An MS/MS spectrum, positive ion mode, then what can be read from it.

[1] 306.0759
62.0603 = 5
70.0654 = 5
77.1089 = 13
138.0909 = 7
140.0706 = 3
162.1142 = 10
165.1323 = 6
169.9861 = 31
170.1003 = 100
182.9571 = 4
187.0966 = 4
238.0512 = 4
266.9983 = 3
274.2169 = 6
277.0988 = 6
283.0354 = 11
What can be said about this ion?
By mass alone: 70.0654 C4H8N+. Formula candidates: C10H16N3O6S+ (54% of fragment height). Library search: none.
